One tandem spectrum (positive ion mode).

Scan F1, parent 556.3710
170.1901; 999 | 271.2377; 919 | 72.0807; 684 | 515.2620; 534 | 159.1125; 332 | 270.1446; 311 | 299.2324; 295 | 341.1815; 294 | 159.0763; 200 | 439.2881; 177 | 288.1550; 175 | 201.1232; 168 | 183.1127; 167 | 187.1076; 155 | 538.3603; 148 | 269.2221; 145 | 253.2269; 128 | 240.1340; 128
Precursor loses H2O to 538.3603. Low-mass fragments fit 170.1901 C11H24N+, 159.1125 C7H15N2O2+, 159.0763 C6H11N2O3+, 72.0807 C4H10N+. Candidate ion formulas, none certain: C27H50N5O7+ 0.18; C30H51N3NaO5+ 0.09. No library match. Retention time: 5.5 min.

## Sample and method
Study organism: Alternaria
Acquired on: Q Exactive
Study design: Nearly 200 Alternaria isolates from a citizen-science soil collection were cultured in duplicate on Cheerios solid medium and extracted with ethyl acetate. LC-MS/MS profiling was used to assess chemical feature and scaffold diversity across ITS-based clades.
Material: fungal culture extract
Method: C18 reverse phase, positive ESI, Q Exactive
Extract: ethyl acetate
Time: 3 weeks
Data set: Chemical and Genetic Fungal Diversity
